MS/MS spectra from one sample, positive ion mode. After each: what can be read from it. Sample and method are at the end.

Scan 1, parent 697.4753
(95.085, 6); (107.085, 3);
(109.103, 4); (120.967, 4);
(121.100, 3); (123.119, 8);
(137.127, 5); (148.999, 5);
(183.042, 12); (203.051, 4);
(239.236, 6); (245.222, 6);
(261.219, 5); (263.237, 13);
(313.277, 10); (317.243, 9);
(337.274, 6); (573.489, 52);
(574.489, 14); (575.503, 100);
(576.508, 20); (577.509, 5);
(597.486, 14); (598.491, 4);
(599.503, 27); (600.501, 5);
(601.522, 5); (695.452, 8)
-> Ion C39H70O8P+, likely [M+H]+ of C39H69O8P; structure open. Class: Glycerophospholipids. A better scan would help confirm this. Estimated probability 0.83. Observed at 599 s.
Peak assignments: 601.522 C39H69O4+ (HO4P lost) | 599.503 C39H67O4+ (H3PO4 lost) | 597.486 C39H65O4+ (H5O4P lost) | 573.489 C37H65O4+ (C2H5O4P lost) | 337.274 C21H37O3+ | 263.237 C18H31O+ | 239.236 C16H31O+ | 183.042 C5H12O5P+ | 95.085 C7H11+

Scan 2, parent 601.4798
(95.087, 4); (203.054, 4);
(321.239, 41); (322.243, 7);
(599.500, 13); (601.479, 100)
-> Best ion formula, uncertain: C36H66NaO5+. Estimated probability 0.62. Observed at 619 s.
Peak assignments: 601.479 C36H66NaO5+ precursor | 321.239 C18H34NaO3+ | 95.087 C7H11+

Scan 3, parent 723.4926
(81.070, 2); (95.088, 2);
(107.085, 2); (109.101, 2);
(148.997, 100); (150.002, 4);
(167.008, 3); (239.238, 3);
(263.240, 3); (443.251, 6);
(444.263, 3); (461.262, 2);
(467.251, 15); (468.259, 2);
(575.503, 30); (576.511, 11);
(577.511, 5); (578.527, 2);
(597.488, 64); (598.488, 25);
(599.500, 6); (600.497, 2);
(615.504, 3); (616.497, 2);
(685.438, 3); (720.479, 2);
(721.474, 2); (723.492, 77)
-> Tentatively CCCCCC=CCC=CCCCCCCCC(=O)OCC(COP(=O)(O)OCC)OC(=O)CCCCCCCCCCCCCCC or a related isomer (C39H73O8P, [M+Na]+). Class: Glycerophospholipids. Estimated probability 0.53. Observed at 727 s.
Possible structures for C39H73O8P [M+Na]+ (probability): 0.30 1-palmitoyl-2-linoleoyl-glycero-3-phosphoethanol, CCCCCC=CCC=CCCCCCCCC(=O)OC(COC(=O)CCCCCCCCCCCCCCC)COP(=O)(O)OCC | 0.20 CCCCCC=CCC=CCCCCCCCC(=O)OCC(COP(=O)(O)OCC)OC(=O)CCCCCCCCCCCCCCC | 0.04 CCCCCC=CCC=CCCCCCCCC(=O)OC(COC(=O)C(C)CCCCCCCCCCCCC)COP(=O)(O)OCC | 0.46 other
Peak assignments: 723.492 C39H73NaO8P+ precursor | 599.500 C37H68NaO4+ (C2H5O4P lost) | 467.251 C23H41NaO6P+ | 443.251 C21H41NaO6P+

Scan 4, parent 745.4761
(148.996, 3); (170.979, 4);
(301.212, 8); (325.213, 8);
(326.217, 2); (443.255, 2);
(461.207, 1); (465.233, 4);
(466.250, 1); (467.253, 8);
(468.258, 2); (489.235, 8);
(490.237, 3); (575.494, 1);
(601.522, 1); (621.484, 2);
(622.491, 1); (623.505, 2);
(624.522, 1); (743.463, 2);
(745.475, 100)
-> Best ion formula, uncertain: C41H71NaO8P+. Another ion of the same compound would help confirm this. Estimated probability 0.54. Observed at 785 s.
Peak assignments: 745.475 C41H71NaO8P+ precursor | 623.505 C39H68NaO4+ (C2H3O4P lost) | 622.491 C39H67NaO4+• | 621.484 C39H66NaO4+ (C2H5O4P lost) | 601.522 C39H69O4+ (C2H2NaO4P lost) | 489.235 C25H39NaO6P+ | 461.207 C23H35NaO6P+ | 301.212 C18H30NaO2+

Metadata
Mass spectrometer: maXis
Method: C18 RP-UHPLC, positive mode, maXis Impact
Run type: blank
Title: GFOP - Food - Plate20 fruit/veg
